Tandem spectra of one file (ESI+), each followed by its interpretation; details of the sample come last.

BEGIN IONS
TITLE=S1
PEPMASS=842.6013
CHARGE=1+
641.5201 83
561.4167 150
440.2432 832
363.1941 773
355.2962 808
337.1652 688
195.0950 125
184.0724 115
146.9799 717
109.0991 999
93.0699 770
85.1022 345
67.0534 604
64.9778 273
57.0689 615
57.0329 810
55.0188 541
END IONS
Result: Ion C48H86NNaO7P+, likely [M+Na]+ of C48H86NO7P; structure open. Class: Glycerophospholipids. Another ion of the same compound would help confirm this. It comes off at 11.1 min.
Peak formulas, by exact mass: m/z 55.0188 C3H3O+; m/z 57.0329 C3H5O+; m/z 57.0689 C4H9+; m/z 67.0534 C5H7+; m/z 93.0699 C7H9+; m/z 355.2962 C23H40NaO+

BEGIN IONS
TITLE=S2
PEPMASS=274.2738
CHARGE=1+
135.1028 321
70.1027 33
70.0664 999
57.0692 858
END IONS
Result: Composition C16H36NO2+; not identified further. It comes off at 11.1 min.

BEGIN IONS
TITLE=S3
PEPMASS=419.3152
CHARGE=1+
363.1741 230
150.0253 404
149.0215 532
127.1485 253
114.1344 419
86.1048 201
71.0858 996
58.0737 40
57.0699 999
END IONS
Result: Ion C26H43O4+, likely [M+H]+ of C26H42O4; structure open. Class: Benzene and substituted derivatives. A better scan would help confirm this. It comes off at 11.0 min.
Peak formulas, by exact mass: m/z 57.0699 C4H9+; m/z 71.0858 C5H11+; m/z 127.1485 C9H19+
Possible structures for C26H42O4 [M+H]+ (probability): Diisononyl phthalate, CC(C)CCCCCCOC(=O)c1ccccc1C(=O)OCCCCCCC(C)C (0.08); Octyl decyl phthalate, CCCCCCCCCCOC(=O)c1ccccc1C(=O)OCCCCCCCC (0.03); none of these (0.89)

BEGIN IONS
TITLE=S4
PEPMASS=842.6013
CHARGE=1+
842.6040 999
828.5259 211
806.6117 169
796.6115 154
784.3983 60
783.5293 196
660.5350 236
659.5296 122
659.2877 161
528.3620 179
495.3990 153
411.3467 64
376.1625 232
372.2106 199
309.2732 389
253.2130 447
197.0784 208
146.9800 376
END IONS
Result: Ion C48H86NNaO7P+, likely [M+Na]+ of C48H86NO7P; structure open. Class: Glycerophospholipids. Another ion of the same compound would help confirm this. It comes off at 11.1 min.
Peak formulas, by exact mass: m/z 197.0784 C8H14NaO4+; m/z 253.2130 C14H30NaO2+; m/z 411.3467 C25H47O4+; m/z 528.3620 C32H51NO3P+; m/z 783.5293 C45H77NaO7P+; m/z 842.6040 precursor

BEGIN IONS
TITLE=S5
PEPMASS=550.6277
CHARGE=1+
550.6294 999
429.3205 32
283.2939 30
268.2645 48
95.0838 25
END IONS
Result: Composition C38H80N+; not identified further. A better scan would help confirm this. It comes off at 11.1 min.

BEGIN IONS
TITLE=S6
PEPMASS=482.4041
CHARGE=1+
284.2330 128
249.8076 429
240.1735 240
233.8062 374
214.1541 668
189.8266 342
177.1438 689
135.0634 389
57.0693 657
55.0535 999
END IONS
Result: Tentative composition C25H56NO7+. A better scan would help confirm this. Much of the strong signal is not assigned to this ion. It comes off at 11.0 min.

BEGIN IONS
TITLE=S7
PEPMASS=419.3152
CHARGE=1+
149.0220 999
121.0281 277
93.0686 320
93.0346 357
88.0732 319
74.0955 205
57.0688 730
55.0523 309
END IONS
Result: Composition C26H43O4+; not identified further. A better scan would help confirm this. It comes off at 11.0 min.

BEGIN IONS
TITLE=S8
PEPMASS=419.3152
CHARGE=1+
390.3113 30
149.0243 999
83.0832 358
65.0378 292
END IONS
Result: Ion C26H43O4+, likely [M+H]+ of C26H42O4; structure open. It comes off at 11.1 min.

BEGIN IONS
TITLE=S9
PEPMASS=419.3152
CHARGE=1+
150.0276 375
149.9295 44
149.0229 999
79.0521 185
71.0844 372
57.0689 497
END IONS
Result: Ion C26H43O4+, likely [M+H]+ of C26H42O4; structure open. Class: Benzene and substituted derivatives. A better scan would help confirm this. It comes off at 11.1 min.
Peak formulas, by exact mass: m/z 57.0689 C4H9+; m/z 149.0229 C8H5O3+

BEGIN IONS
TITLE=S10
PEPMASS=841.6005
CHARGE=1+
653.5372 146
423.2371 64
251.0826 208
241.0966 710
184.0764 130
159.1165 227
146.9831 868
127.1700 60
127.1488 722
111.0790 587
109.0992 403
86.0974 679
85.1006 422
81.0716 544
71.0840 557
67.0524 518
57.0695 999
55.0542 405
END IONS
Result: Fragments with one fitting formula: 159.1165 C12H15+, 127.1488 C9H19+, 85.1006 C6H13+, 57.0695 C4H9+, 55.0542 C4H7+. Formula: undetermined. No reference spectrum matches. It comes off at 11.0 min.

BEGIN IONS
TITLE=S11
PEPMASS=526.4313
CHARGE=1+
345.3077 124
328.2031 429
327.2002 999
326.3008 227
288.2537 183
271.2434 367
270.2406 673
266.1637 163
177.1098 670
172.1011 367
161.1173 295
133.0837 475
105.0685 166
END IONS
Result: Composition C27H60NO8+; not identified further. A better scan would help confirm this. It comes off at 11.0 min.

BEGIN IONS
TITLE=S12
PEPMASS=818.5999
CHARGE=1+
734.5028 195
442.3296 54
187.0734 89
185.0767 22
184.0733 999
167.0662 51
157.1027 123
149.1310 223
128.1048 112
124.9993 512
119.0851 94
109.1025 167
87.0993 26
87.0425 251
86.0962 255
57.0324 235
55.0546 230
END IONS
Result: Fragments with one fitting formula: 119.0851 C9H11+, 86.0962 C5H12N+, 55.0546 C4H7+. Formula: undetermined. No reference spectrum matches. It comes off at 11.0 min.

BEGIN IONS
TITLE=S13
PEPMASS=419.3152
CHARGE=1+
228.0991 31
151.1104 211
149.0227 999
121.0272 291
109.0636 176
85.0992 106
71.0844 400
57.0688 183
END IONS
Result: Composition C26H43O4+; not identified further. A better scan would help confirm this. It comes off at 11.1 min.

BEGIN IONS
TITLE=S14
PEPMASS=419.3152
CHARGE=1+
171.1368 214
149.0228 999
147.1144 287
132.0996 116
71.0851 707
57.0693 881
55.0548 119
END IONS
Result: Fragments with one fitting formula: 71.0851 C5H11+, 57.0693 C4H9+, 55.0548 C4H7+. Formula: undetermined. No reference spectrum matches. It comes off at 11.1 min.

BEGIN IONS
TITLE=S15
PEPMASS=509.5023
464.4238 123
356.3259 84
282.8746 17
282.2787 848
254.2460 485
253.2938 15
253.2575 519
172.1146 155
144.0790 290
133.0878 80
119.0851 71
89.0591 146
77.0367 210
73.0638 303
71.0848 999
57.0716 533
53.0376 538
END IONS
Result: Fragments with one fitting formula: 119.0851 C9H11+, 89.0591 C4H9O2+, 71.0848 C5H11+. Formula: undetermined. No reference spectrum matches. It comes off at 11.2 min.

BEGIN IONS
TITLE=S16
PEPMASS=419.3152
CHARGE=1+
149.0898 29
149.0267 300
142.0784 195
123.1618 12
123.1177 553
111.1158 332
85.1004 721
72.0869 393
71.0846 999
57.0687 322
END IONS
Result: Composition C26H43O4+; not identified further. Class: Benzene and substituted derivatives. A better scan would help confirm this. It comes off at 11.2 min.
Peak formulas, by exact mass: m/z 71.0846 C5H11+; m/z 85.1004 C6H13+; m/z 111.1158 C8H15+; m/z 123.1177 C9H15+; m/z 142.0784 C11H10+•
Possible structures for C26H42O4 [M+H]+ (probability): Diisononyl phthalate, CC(C)CCCCCCOC(=O)c1ccccc1C(=O)OCCCCCCC(C)C (0.23); Dinonyl phthalate, CCCCCCCCCOC(=O)c1ccccc1C(=O)OCCCCCCCCC (0.04); Octyl decyl phthalate, CCCCCCCCCCOC(=O)c1ccccc1C(=O)OCCCCCCCC (0.04); none of these (0.69)

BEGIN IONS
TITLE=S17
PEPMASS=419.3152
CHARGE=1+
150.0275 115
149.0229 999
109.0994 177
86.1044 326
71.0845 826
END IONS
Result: Ion C26H43O4+, likely [M+H]+ of C26H42O4; structure open. It comes off at 11.1 min.

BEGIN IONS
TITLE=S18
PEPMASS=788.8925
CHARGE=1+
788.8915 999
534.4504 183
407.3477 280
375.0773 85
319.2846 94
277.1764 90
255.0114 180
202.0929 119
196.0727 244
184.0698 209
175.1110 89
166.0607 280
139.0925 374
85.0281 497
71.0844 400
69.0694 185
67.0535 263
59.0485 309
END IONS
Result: Fragments with one fitting formula: 85.0281 C4H5O2+, 69.0694 C5H9+, 67.0535 C5H7+, 59.0485 C3H7O+. Formula: undetermined. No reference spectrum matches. It comes off at 11.0 min.

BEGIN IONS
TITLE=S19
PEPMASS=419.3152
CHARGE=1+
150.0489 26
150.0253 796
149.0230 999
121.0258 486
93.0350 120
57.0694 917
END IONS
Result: Composition C26H43O4+; not identified further. Class: Benzene and substituted derivatives. A better scan would help confirm this. It comes off at 11.1 min.
Peak formulas, by exact mass: m/z 57.0694 C4H9+; m/z 149.0230 C8H5O3+
Possible structures for C26H42O4 [M+H]+ (probability): Diisononyl phthalate, CC(C)CCCCCCOC(=O)c1ccccc1C(=O)OCCCCCCC(C)C (0.29); Octyl decyl phthalate, CCCCCCCCCCOC(=O)c1ccccc1C(=O)OCCCCCCCC (0.04); Dinonyl phthalate, CCCCCCCCCOC(=O)c1ccccc1C(=O)OCCCCCCCCC (0.04); none of these (0.63)

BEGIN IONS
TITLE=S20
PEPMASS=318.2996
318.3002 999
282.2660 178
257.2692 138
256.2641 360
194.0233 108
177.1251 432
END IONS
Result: Tentative composition C18H40NO3+. It comes off at 11.0 min.

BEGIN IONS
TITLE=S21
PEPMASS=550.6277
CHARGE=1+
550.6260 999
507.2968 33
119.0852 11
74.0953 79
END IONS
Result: Tentative composition C38H80N+. It comes off at 11.0 min.

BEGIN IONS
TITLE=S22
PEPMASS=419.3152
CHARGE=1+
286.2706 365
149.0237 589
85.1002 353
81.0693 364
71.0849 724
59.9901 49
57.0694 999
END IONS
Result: Ion C26H43O4+, likely [M+H]+ of C26H42O4; structure open. Class: Benzene and substituted derivatives. It comes off at 11.0 min.
Peak formulas, by exact mass: m/z 57.0694 C4H9+; m/z 71.0849 C5H11+; m/z 81.0693 C6H9+; m/z 85.1002 C6H13+; m/z 149.0237 C8H5O3+
Possible structures for C26H42O4 [M+H]+ (probability): Diisononyl phthalate, CC(C)CCCCCCOC(=O)c1ccccc1C(=O)OCCCCCCC(C)C (0.30); Bis(3,5,5-trimethylhexyl) phthalate, CC(CCOC(=O)c1ccccc1C(=O)OCCC(C)CC(C)(C)C)CC(C)(C)C (0.08); Maxacalcitol, C=C1C(=CC=C2CCCC3(C)C2CCC3C(C)OCCC(C)(C)O)CC(O)CC1O (0.06); bis(2,4-dimethylheptyl) benzene-1,2-dicarboxylate, CCCC(C)CC(C)COC(=O)c1ccccc1C(=O)OCC(C)CC(C)CCC (0.04); CC(C)CCCCCCCOC(=O)c1ccccc1C(=O)OCCCCCC(C)C (0.03); none of these (0.49)

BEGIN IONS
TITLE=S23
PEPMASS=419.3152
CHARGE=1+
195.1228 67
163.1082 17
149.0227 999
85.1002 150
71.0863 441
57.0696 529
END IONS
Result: Ranked ion formulas (unconfirmed): C26H43O4+ (75% of fragment height). If right, neutral C26H42O4, [M+H]+. If C26H43O4+: fragment formulas: 149.0227 C8H5O3+, 85.1002 C6H13+, 71.0863 C5H11+, 57.0696 C4H9+. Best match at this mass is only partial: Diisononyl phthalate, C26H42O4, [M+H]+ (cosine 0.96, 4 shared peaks). It comes off at 11.1 min.

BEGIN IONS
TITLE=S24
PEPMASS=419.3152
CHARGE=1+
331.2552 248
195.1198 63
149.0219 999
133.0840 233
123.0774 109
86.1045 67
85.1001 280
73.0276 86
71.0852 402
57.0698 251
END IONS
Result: Composition C26H43O4+; not identified further. A better scan would help confirm this. It comes off at 11.1 min.

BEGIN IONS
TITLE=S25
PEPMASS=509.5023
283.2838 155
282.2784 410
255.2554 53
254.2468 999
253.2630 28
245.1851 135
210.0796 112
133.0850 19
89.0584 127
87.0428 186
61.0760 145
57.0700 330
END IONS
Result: Fragments with one fitting formula: 61.0760 C2H9N2+, 57.0700 C4H9+. Ranked ion formulas (unconfirmed): C32H65N2O2+ (66% of fragment height). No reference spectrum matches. It comes off at 11.2 min.

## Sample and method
Organism or sample type: Tunicata
MS platform: 6545 Q-TOF LC/MS
Preparation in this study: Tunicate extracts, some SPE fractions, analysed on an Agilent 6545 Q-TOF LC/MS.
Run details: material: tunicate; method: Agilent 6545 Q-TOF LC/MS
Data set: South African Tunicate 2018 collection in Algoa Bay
